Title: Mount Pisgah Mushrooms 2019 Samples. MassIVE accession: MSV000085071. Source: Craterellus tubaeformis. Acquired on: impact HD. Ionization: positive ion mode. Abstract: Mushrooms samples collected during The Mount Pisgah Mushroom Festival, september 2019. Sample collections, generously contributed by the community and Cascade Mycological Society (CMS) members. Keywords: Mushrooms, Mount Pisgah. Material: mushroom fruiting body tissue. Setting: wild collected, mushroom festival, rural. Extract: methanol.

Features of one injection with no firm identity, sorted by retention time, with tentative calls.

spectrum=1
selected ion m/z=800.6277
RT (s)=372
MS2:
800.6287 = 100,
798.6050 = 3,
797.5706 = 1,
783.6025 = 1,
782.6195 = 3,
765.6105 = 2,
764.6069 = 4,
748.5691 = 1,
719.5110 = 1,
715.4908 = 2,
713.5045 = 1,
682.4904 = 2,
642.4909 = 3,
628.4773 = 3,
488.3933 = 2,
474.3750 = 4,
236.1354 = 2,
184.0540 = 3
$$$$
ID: Mass differences fit NH3 to 783.6025, 2 H2O to 764.6069. Formula: undetermined. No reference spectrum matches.

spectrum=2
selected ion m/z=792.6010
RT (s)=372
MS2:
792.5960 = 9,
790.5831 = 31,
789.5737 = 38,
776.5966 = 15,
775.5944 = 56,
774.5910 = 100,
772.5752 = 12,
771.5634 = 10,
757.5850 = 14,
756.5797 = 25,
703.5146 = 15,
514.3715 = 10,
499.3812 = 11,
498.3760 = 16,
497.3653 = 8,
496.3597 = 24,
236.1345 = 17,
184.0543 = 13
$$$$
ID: Mass differences fit H2O to 774.5910, 2 H2O to 756.5797. Formula: undetermined. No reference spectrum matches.

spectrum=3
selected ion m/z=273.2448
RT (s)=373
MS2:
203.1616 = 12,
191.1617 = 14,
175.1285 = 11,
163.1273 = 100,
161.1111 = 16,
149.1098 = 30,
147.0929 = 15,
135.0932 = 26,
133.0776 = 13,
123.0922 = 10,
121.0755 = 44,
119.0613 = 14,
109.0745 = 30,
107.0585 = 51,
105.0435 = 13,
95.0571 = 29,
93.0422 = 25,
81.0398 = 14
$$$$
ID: Formula: undetermined. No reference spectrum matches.

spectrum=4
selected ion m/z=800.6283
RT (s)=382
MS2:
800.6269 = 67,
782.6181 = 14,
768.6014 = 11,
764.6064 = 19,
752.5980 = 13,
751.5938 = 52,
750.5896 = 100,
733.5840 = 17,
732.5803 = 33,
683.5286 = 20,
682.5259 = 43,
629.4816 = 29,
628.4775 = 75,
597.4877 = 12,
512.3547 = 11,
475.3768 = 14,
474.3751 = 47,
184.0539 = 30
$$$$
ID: Mass differences fit H2O to 782.6181, CH4O to 768.6014, 2 H2O to 764.6064. Formula: undetermined. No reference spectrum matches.

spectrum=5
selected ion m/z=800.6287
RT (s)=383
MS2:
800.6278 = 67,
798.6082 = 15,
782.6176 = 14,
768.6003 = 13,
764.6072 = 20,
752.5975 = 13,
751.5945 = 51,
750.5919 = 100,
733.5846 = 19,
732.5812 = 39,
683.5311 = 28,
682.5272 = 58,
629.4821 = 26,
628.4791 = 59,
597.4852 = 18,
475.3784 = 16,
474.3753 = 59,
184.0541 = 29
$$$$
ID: Mass differences fit H2O to 782.6176, CH4O to 768.6003, 2 H2O to 764.6072. Formula: undetermined. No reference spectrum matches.

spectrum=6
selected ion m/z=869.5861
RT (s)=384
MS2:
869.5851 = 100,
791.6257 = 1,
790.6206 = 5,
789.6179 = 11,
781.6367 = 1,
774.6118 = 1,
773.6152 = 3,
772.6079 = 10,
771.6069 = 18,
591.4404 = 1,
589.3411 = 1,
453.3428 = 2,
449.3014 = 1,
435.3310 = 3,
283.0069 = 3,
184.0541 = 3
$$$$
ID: Mass differences fit HPO3 to 789.6179, H3PO4 to 771.6069. Formula: undetermined. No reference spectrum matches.

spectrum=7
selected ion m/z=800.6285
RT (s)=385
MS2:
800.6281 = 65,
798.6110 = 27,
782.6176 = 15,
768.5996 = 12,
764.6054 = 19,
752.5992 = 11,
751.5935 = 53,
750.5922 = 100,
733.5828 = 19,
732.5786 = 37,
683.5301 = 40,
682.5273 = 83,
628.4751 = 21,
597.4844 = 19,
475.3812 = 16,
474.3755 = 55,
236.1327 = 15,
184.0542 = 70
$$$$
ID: Mass differences fit H2O to 782.6176, CH4O to 768.5996, 2 H2O to 764.6054. Formula: undetermined. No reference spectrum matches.

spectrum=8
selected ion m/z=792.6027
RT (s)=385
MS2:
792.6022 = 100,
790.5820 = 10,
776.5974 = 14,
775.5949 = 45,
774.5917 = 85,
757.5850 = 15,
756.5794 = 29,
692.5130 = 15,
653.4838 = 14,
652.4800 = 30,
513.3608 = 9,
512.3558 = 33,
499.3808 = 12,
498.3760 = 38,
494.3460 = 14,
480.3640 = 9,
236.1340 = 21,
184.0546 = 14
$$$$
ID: Mass differences fit H2O to 774.5917, 2 H2O to 756.5794. Formula: undetermined. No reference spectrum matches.

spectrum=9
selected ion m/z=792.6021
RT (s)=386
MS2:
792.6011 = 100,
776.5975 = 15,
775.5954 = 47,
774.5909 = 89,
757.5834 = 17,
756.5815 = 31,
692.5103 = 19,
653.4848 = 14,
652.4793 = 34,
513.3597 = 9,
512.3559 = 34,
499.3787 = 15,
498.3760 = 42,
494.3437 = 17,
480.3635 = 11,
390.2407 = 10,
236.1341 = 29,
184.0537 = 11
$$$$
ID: Mass differences fit H2O to 774.5909, 2 H2O to 756.5815. Formula: undetermined. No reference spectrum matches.

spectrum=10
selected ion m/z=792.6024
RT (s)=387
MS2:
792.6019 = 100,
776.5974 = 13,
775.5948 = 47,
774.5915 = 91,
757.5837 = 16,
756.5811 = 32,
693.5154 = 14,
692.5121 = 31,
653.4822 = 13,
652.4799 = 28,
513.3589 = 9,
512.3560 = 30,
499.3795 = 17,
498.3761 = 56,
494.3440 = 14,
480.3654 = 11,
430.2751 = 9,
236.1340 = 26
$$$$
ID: Mass differences fit H2O to 774.5915, 2 H2O to 756.5811. Formula: undetermined. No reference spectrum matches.

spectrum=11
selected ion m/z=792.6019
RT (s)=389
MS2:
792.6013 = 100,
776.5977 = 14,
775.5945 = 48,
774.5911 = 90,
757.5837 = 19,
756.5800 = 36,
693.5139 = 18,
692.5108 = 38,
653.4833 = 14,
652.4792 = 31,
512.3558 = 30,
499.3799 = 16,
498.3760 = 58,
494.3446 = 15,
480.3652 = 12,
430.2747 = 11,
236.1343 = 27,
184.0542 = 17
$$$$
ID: Mass differences fit H2O to 774.5911, 2 H2O to 756.5800. Formula: undetermined. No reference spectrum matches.

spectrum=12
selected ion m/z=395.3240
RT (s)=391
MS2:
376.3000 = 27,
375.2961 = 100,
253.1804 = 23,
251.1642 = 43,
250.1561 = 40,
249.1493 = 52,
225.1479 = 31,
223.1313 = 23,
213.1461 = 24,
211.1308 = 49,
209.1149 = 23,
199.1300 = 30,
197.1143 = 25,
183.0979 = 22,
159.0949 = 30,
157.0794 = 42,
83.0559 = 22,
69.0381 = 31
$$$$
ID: Formula: undetermined. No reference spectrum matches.

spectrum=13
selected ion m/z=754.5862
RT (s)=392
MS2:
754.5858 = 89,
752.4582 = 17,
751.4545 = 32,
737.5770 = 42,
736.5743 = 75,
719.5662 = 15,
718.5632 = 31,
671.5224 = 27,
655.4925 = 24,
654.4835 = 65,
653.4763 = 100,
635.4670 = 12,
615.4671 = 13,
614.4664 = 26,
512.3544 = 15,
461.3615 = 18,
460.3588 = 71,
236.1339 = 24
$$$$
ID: Mass differences fit H2O to 736.5743, 2 H2O to 718.5632. Formula: undetermined. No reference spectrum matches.

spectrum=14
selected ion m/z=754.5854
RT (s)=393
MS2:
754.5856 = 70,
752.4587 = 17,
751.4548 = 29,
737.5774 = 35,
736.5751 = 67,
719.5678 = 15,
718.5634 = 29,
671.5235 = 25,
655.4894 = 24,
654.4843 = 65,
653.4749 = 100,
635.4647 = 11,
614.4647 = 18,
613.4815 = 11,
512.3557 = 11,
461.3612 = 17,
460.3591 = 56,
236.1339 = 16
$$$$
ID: Mass differences fit H2O to 736.5751, 2 H2O to 718.5634. Formula: undetermined. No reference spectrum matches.

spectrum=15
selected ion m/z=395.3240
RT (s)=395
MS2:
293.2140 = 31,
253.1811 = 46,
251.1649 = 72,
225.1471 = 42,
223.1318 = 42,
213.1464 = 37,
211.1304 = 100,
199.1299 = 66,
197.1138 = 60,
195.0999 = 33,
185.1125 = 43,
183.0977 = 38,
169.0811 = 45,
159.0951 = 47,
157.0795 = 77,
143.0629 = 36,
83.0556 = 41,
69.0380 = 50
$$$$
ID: Formula: undetermined. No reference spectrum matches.

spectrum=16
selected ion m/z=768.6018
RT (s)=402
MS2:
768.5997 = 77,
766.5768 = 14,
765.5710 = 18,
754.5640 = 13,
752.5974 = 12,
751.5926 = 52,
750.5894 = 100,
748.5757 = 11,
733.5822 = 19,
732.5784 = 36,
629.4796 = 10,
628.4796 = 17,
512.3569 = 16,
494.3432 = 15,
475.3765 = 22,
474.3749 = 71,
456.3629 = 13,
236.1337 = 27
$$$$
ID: Mass differences fit H2O to 750.5894, 2 H2O to 732.5784. Formula: undetermined. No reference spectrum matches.

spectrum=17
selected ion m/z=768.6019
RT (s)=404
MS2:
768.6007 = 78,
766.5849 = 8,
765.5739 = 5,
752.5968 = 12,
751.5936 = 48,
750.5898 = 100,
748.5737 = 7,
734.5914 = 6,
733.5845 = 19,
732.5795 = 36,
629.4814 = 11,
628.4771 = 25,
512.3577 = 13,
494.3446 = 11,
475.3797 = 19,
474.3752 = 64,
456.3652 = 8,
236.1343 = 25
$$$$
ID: Mass differences fit H2O to 750.5898, 2 H2O to 732.5795. Formula: undetermined. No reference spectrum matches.

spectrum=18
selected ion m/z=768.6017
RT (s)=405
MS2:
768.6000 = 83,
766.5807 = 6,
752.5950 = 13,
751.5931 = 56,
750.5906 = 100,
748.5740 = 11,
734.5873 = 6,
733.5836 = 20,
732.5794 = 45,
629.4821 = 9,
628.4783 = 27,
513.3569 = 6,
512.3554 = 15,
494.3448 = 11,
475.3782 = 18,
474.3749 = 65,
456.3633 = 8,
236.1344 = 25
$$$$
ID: Mass differences fit H2O to 750.5906, 2 H2O to 732.5794. Formula: undetermined. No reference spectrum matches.

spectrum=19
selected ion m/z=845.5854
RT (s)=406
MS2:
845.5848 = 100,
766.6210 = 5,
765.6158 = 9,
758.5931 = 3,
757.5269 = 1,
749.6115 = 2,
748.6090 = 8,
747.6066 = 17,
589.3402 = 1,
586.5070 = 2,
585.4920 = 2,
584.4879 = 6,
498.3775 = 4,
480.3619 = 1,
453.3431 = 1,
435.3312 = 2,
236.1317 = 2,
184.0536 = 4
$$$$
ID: Mass differences fit HPO3 to 765.6158, H3PO4 to 747.6066. Formula: undetermined. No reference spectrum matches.

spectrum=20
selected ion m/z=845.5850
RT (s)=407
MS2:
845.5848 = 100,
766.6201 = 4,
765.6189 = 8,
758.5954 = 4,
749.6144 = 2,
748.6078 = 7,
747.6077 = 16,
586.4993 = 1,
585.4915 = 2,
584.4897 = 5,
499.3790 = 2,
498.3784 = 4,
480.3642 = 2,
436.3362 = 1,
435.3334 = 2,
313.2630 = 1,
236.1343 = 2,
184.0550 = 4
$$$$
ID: Mass differences fit HPO3 to 765.6189, H3PO4 to 747.6077. Formula: undetermined. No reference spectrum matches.

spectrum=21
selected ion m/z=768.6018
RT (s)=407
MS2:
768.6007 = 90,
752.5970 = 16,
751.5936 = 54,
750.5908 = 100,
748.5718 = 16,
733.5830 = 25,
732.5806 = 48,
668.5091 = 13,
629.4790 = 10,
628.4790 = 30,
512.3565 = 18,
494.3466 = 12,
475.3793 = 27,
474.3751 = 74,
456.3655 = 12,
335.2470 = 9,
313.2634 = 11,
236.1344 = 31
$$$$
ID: Mass differences fit H2O to 750.5908, 2 H2O to 732.5806. Formula: undetermined. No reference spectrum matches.

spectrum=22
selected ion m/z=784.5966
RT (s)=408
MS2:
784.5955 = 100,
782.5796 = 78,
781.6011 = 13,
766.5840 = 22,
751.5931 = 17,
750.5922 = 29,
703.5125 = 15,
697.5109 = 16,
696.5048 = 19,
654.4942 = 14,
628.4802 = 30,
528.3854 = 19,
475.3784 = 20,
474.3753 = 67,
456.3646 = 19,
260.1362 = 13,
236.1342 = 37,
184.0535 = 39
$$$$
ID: Mass differences fit H2O to 766.5840. Formula: undetermined. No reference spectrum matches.

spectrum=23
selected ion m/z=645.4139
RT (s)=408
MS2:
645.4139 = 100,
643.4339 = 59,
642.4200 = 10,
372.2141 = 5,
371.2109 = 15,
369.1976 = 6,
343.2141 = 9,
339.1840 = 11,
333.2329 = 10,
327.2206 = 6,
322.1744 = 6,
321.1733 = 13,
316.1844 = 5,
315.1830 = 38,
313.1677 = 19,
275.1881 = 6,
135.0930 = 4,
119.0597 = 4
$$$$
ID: Low-mass fragments fit 119.0597 C7H7N2+. Formula: undetermined. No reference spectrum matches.

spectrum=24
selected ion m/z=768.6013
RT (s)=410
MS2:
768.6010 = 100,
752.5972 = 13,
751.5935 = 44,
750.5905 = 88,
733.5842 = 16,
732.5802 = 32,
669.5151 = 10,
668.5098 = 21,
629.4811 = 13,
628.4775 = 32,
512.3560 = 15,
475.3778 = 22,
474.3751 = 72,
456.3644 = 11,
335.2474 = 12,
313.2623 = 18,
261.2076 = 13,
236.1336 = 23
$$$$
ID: Mass differences fit H2O to 750.5905, 2 H2O to 732.5802. Formula: undetermined. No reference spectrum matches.

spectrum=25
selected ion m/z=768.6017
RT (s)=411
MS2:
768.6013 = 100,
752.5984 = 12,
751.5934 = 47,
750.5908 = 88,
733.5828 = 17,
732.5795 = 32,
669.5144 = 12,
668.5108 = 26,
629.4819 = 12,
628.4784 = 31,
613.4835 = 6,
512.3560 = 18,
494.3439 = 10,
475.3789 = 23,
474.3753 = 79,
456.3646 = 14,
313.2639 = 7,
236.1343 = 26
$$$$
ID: Mass differences fit H2O to 750.5908, 2 H2O to 732.5795. Formula: undetermined. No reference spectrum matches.
